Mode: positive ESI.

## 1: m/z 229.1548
229.1546	999	precursor
100.0756	234	C5H10NO+
142.0862	179	C7H12NO2+ (C4H9NO lost)
70.0654	135	C4H8N+
60.0812	43	C3H10N+
114.0913	24	C6H12NO+
84.0808	23	C5H10N+
58.0656	20	C3H8N+
162.9939	20
189.0087	19
124.0758	18	C7H10NO+
139.0865	18	C7H11N2O+ (C4H10O2 lost)
170.0809	15	C8H12NO3+ (C3H9N lost)
169.0973	14	C8H13N2O2+ (C3H8O lost)
72.0810	13	C4H10N+
114.0662	12
213.1578	12
211.1075	11
ID: [M]+ of C11H21N2O3; best candidate, uncertain: Tmap, CC(C(=O)N1CCCC1C(=O)[O-])[N+](C)(C)C. Class: Carboxylic acids and derivatives. (p = 0.66). RT 0.3 min.
Structure candidates for C11H20N2O3 [M]+, most likely first: Tmap, CC(C(=O)N1CCCC1C(=O)[O-])[N+](C)(C)C: 66%; not listed: 34%

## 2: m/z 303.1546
303.1544	999	precursor
213.1234	665	C10H17N2O3+ (C3H6O3 lost)
123.0917	107	C7H11N2+
84.0809	75	C5H10N+
257.1133	33	C11H17N2O5+ (C2H6O lost)
ID: Tentative composition C13H23N2O6+. This scan alone may not settle the call. (p = 0.71). RT 0.3 min.

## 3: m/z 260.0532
84.0809	999	C5H10N+
114.0664	877
70.0654	763	C4H8N+
86.0965	579	C5H12N+
130.0861	541	C6H12NO2+
147.1130	456
129.1021	445
84.0444	283	C4H6NO+
103.1230	239
260.0537	236	precursor
100.0758	228	C5H10NO+
72.0811	218	C4H10N+
130.0503	214	C5H8NO3+
144.1021	203
81.0336	176	C5H5O+
184.0126	175
86.0600	171	C4H8NO+
201.0399	154
ID: Tentative composition C6H15NO8P+. This spectrum alone may not be enough to confirm it. (p = 0.56). RT 0.3 min.
Structure candidates for C6H14NO8P [M+H]+, most likely first: glycero-3-phosphoserine, NC(COP(=O)(O)OCC(O)CO)C(=O)O: 39%; not listed: 61%

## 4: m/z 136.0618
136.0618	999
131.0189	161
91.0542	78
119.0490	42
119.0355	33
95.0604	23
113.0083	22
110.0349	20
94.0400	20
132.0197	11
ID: Composition C5H6N5+; not identified further. RT 0.3 min.

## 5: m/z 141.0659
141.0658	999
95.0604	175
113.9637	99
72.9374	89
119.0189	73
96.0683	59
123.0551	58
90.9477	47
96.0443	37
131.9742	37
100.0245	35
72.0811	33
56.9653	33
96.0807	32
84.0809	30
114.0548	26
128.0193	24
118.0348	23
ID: C6H9N2O2+; most likely C6H8N2O2 as [M+H]+. No structure assigned. RT 0.3 min.

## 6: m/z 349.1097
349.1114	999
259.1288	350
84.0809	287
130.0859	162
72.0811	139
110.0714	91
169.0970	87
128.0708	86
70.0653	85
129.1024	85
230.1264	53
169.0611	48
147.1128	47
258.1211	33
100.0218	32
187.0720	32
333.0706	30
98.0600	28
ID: By mass alone: 169.0970 C8H13N2O2+, 147.1128 C6H15N2O2+, 130.0859 C6H12NO2+, 129.1024 C6H13N2O+, 128.0708 C6H10NO2+, 110.0714 C5H8N3+, 98.0600 C5H8NO+, 84.0809 C5H10N+, 72.0811 C4H10N+, 70.0653 C4H8N+. Often a marker: 110.0714 (histidine immonium), 84.0809 (lysine or pipecolate immonium), 70.0653 (proline immonium); isomers are possible. RT 0.3 min.

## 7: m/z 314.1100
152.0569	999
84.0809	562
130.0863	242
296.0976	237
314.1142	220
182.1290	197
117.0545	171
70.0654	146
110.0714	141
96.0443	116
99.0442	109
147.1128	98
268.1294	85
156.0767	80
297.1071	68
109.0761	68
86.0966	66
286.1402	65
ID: Losses from the precursor: C6H10O5 to 152.0569. By mass alone: 156.0767 C6H10N3O2+, 147.1128 C6H15N2O2+, 130.0863 C6H12NO2+, 117.0545 C5H9O3+, 110.0714 C5H8N3+, 109.0761 C6H9N2+, 99.0442 C5H7O2+, 96.0443 C5H6NO+, 86.0966 C5H12N+, 84.0809 C5H10N+, 70.0654 C4H8N+. Often a marker: 84.0809 (lysine or pipecolate immonium); isomers are possible. RT 0.3 min.

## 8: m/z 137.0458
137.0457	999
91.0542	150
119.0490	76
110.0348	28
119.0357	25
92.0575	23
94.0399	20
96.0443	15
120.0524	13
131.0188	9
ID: Composition C5H5N4O+; not identified further. RT 0.3 min.

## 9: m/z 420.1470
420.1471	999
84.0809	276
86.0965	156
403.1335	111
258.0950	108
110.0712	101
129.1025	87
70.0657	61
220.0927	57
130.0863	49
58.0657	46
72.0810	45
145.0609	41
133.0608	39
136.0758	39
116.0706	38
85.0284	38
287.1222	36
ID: Losses from the precursor: C6H10O5 to 258.0950. By mass alone: 145.0609 C5H9N2O3+, 136.0758 C8H10NO+, 130.0863 C6H12NO2+, 129.1025 C6H13N2O+, 116.0706 C5H10NO2+, 110.0712 C5H8N3+, 86.0965 C5H12N+, 85.0284 C4H5O2+, 84.0809 C5H10N+, 72.0810 C4H10N+, 70.0657 C4H8N+, 58.0657 C3H8N+. Often a marker: 110.0712 (histidine immonium), 86.0965 (leucine or isoleucine immonium), 84.0809 (lysine or pipecolate immonium); isomers are possible. RT 0.4 min.

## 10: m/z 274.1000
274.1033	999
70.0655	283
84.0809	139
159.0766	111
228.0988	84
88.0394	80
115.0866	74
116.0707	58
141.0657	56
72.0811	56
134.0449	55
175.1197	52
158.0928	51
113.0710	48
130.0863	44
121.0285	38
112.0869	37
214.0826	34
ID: By mass alone: 159.0766 C6H11N2O3+, 116.0707 C5H10NO2+, 115.0866 C5H11N2O+, 113.0710 C5H9N2O+, 112.0869 C5H10N3+, 88.0394 C3H6NO2+, 84.0809 C5H10N+, 72.0811 C4H10N+, 70.0655 C4H8N+. Often a marker: 84.0809 (lysine or pipecolate immonium), 70.0655 (proline immonium); isomers are possible. RT 0.4 min.

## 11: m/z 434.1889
434.1887	999	precursor
169.0971	491	C8H13N2O2+
201.0691	299
72.0810	278	C4H10N+
127.0865	193	C6H11N2O+
323.1568	142	C12H27N4O2S2+
70.0654	90	C4H8N+
416.1777	84	C17H30N5O3S2+ (H2O lost)
306.1299	71	C12H24N3O2S2+
112.1120	69	C7H14N+
159.0584	56	C6H11N2OS+
240.1702	54	C12H22N3O2+
392.1780	52	C15H30N5O3S2+ (C2H2O lost)
235.0567	52
183.1128	49	C9H15N2O2+
257.1968	48	C12H25N4O2+
112.0392	48	C5H6NO2+
272.1422	47	C12H22N3O2S+
ID: C17H32N5O4S2+; most likely C17H31N5O4S2 as [M+H]+. No structure assigned. Class: Carboxylic acids and derivatives. (p = 0.87). RT 0.4 min.

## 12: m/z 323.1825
60.0561	999
127.0866	480	C6H11N2O+
264.1341	255	C13H18N3O3+ (CH5N3 lost)
84.0809	113	C5H10N+
305.1119	91
58.0656	81	C3H8N+
130.0865	46	C6H12NO2+
238.1540	43
219.0762	42	C11H11N2O3+
ID: Tentative composition C14H23N6O3+. (p = 0.58). RT 0.4 min.

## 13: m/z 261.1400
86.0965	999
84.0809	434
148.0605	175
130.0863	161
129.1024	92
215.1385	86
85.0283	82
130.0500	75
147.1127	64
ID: By mass alone: 147.1127 C6H15N2O2+, 130.0863 C6H12NO2+, 129.1024 C6H13N2O+, 86.0965 C5H12N+, 84.0809 C5H10N+. Often a marker: 86.0965 (leucine or isoleucine immonium), 84.0809 (lysine or pipecolate immonium); isomers are possible. RT 0.4 min.

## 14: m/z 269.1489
84.0809	999	C5H10N+
269.1500	839	precursor
140.0705	622	C7H10NO2+
182.0812	611	C9H12NO3+ (C4H9NO lost)
136.0757	424	C8H10NO+
165.0548	402	C9H9O3+
60.0449	357	C2H6NO+
130.0862	326	C6H12NO2+
110.0712	316
70.0655	233	C4H8N+
223.1075	195	C11H15N2O3+ (C2H6O lost)
137.0462	116	C7H7NO2+•
224.0554	105
136.0620	101
224.1287	91	C12H18NO3+ (CH3NO lost)
251.1024	90
156.0768	86
195.0770	63	C9H11N2O3+ (C4H10O lost)
ID: Tentative composition C13H21N2O4+. Another ion of the same compound would help confirm this. (p = 0.67). RT 0.4 min.

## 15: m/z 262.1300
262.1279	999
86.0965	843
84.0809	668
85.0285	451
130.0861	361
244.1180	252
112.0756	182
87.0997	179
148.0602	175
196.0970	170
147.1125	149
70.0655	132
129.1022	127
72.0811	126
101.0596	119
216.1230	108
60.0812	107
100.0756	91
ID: Tentative formulas, best first: C12H16N5O2+, score 0.15. By mass alone: 147.1125 C6H15N2O2+, 130.0861 C6H12NO2+, 129.1022 C6H13N2O+, 112.0756 C6H10NO+, 101.0596 C5H9O2+, 100.0756 C5H10NO+, 86.0965 C5H12N+, 85.0285 C4H5O2+, 84.0809 C5H10N+, 72.0811 C4H10N+, 70.0655 C4H8N+, 60.0812 C3H10N+. Often a marker: 86.0965 (leucine or isoleucine immonium), 85.0285 (the acylcarnitine marker), 84.0809 (lysine or pipecolate immonium); isomers are possible. RT 0.4 min.

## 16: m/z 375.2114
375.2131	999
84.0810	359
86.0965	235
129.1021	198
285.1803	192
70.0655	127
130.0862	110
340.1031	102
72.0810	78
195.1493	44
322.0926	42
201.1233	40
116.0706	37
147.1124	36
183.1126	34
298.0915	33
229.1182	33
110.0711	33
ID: Tentative formulas, best first: C17H31N2O7+, score 0.21. Losses from the precursor: C6H12O6 to 195.1493. By mass alone: 147.1124 C6H15N2O2+, 130.0862 C6H12NO2+, 129.1021 C6H13N2O+, 116.0706 C5H10NO2+, 110.0711 C5H8N3+, 86.0965 C5H12N+, 84.0810 C5H10N+, 72.0810 C4H10N+, 70.0655 C4H8N+. Often a marker: 86.0965 (leucine or isoleucine immonium), 84.0810 (lysine or pipecolate immonium), 70.0655 (proline immonium); isomers are possible. RT 0.4 min.

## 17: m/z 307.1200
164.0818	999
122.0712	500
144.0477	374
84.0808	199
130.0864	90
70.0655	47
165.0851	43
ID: By mass alone: 122.0712 C6H8N3+, 84.0808 C5H10N+. Often a marker: 84.0808 (lysine or pipecolate immonium); isomers are possible. RT 0.4 min.

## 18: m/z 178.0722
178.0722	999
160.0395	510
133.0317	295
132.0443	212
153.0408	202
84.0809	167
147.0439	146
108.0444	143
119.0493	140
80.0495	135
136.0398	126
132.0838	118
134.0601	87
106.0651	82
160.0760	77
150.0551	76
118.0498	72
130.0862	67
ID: Composition C7H8N5O+; not identified further. Possibly formed in the source. RT 0.4 min.

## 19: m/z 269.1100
84.0809	999	C5H10N+
140.0705	662	C7H10NO2+
182.0812	449	C9H12NO3+ (CH6NNaO2 lost)
136.0757	368	C8H10NO+
110.0713	318
60.0448	308	C2H6NO+
130.0863	291	C6H12NO2+
136.0618	246
165.0548	243	C9H9O3+
152.0706	214	C8H10NO2+
70.0655	209	C4H8N+
223.1081	170
224.1263	117
251.1019	98
156.0771	96
137.0457	83
224.0554	83
134.0600	63	C8H8NO+
ID: [M+Na]+ of C10H18N2O5; a weak lead is aspartylleucine, CC(C)CC(NC(=O)C(N)CC(=O)O)C(=O)O or something close to it. Class: Carboxylic acids and derivatives. Another ion of the same compound would help confirm this. (p = 0.53). RT 0.4 min.

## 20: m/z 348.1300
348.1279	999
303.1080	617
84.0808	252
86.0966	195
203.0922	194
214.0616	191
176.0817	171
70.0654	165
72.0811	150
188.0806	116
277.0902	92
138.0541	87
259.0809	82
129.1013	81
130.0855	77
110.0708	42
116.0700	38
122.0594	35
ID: Tentative formulas, best first: C15H18N5O5+, score 0.40. Losses from the precursor: CH3NO to 303.1080. By mass alone: 116.0700 C5H10NO2+, 110.0708 C5H8N3+, 86.0966 C5H12N+, 84.0808 C5H10N+, 72.0811 C4H10N+, 70.0654 C4H8N+. Often a marker: 86.0966 (leucine or isoleucine immonium), 84.0808 (lysine or pipecolate immonium), 70.0654 (proline immonium); isomers are possible. RT 0.4 min.

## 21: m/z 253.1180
236.1278	999
72.0810	732	C4H10N+
253.1187	623	precursor
165.0545	535	C9H9O3+ (C3H8N2O lost)
120.0807	509	C8H10N+
123.0439	328	C7H7O2+
182.0810	244	C9H12NO3+ (C3H5NO lost)
161.0708	230	C9H9N2O+ (C3H8O3 lost)
84.0808	228	C5H10N+
207.0769	219	C10H11N2O3+ (C2H6O lost)
172.0389	186	C10H6NO2+ (C2H11NO2 lost)
110.0708	173
136.0757	167	C8H10NO+
70.0654	126	C4H8N+
118.0650	124	C8H8N+
156.0767	115
87.0440	107	C4H7O2+
136.0616	101
ID: Tentative composition C12H17N2O4+. (p = 0.69). RT 0.4 min.
Structure candidates for C12H16N2O4 [M+H]+, most likely first: CC(N)C(=O)NC(Cc1ccc(O)cc1)C(=O)O: 8%; H-Beta-Ala-Tyr-OH, NCCC(=O)NC(Cc1ccc(O)cc1)C(=O)O: 4%; not listed: 88%

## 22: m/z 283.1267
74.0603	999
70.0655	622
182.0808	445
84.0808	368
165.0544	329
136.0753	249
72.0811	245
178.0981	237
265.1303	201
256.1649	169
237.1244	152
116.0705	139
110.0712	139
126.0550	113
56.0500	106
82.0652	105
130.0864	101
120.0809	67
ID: By mass alone: 130.0864 C6H12NO2+, 126.0550 C6H8NO2+, 120.0809 C8H10N+, 116.0705 C5H10NO2+, 110.0712 C5H8N3+, 84.0808 C5H10N+, 82.0652 C5H8N+, 74.0603 C3H8NO+, 72.0811 C4H10N+, 70.0655 C4H8N+, 56.0500 C3H6N+. Often a marker: 84.0808 (lysine or pipecolate immonium), 70.0655 (proline immonium); isomers are possible. RT 0.4 min.

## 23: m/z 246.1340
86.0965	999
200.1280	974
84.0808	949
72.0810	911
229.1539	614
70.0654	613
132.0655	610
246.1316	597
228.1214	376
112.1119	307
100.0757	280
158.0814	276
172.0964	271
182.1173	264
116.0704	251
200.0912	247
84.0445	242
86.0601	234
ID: Tentative formulas, best first: C11H20NO5+, score 0.88. Top candidate: [M+H]+ of C11H19NO5. If C11H20NO5+: assigned ions: 200.1280 C10H18NO3+, 200.0912 C9H14NO4+, 182.1173 C10H16NO2+, 172.0964 C8H14NO3+, 158.0814 C7H12NO3+, 132.0655 C5H10NO3+, 116.0704 C5H10NO2+, 112.1119 C7H14N+, 100.0757 C5H10NO+, 86.0965 C5H12N+, 86.0601 C4H8NO+, 84.0808 C5H10N+, 84.0445 C4H6NO+, 72.0810 C4H10N+, 70.0654 C4H8N+. Losses from the precursor: CH2O2 to 200.1280, CH2O2 + H2O to 182.1173, C6H10O4 to 100.0757, C6H10O5 to 84.0808. RT 0.4 min.

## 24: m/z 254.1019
254.1009	999	precursor
72.0810	649	C4H10N+
236.1271	622
84.0808	428	C5H10N+
153.0660	359
165.0546	350	C9H9O3+ (C3H7NO2 lost)
123.0439	298	C7H7O2+
87.0440	286	C4H7O2+
197.0554	269
237.1311	269
168.0656	264	C8H10NO3+ (C4H6O2 lost)
109.0761	178
110.0713	175
148.0753	172	C9H10NO+
120.0809	171	C8H10N+
194.0809	170	C10H12NO3+ (C2H4O2 lost)
70.0654	162	C4H8N+
208.0971	158	C11H14NO3+ (CH2O2 lost)
ID: Tentative composition C12H16NO5+. (p = 0.80). RT 0.5 min.
Structure candidates for C12H15NO5 [M+H]+, most likely first: 2-(2-carboxyethylamino)-3-(4-hydroxyphenyl)propanoic acid, O=C(O)CCNC(Cc1ccc(O)cc1)C(=O)O: 8%; N-Lactoyl-tyrosine (N-Lac-Tyr), CC(O)C(=O)NC(Cc1ccc(O)cc1)C(=O)O: 3%; not listed: 89%

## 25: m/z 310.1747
84.0809	999	C5H10N+
310.1762	928	precursor
70.0654	820	C4H8N+
213.1232	716	C10H17N2O3+ (C5H7NO lost)
130.0863	259	C6H12NO2+
86.0966	228	C5H12N+
166.0611	212	C7H8N3O2+
129.1019	209	C6H13N2O+
126.0552	208	C6H8NO2+
116.0707	205	C5H10NO2+
136.0758	192	C8H10NO+
182.0810	187	C9H12NO3+
292.1240	181
195.1128	158	C10H15N2O2+
72.0811	158	C4H10N+
60.0562	142
120.0812	141	C8H10N+
264.1713	129	C14H22N3O2+ (CH2O2 lost)
ID: [M+H]+ of C15H23N3O4; a weak lead is Pro-Pro-Pro, O=C(O)C1CCCN1C(=O)C1CCCN1C(=O)C1CCCN1 or something close to it. Class: Polypeptides. (p = 0.68). RT 0.5 min.
Structure candidates for C15H23N3O4 [M+H]+, most likely first: Pro-Pro-Pro, O=C(O)C1CCCN1C(=O)C1CCCN1C(=O)C1CCCN1: 68%; not listed: 32%

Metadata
Sample origin: Mus musculus
MS platform: Q Exactive
Study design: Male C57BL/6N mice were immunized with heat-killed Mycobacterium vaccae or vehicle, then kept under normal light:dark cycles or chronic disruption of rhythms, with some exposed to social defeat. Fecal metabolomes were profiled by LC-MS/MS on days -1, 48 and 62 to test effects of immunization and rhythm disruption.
Setting: normal light:dark cycle
Material: feces
Strain: C57BL/6N
Latitude and longitude as deposited: 40.10 N, 107.25 W
Time: day -1
Treatment: vehicle (borate-buffered saline)
Method: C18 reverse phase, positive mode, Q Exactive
Social defeat: SD
Data set: ONR Primary - Stool
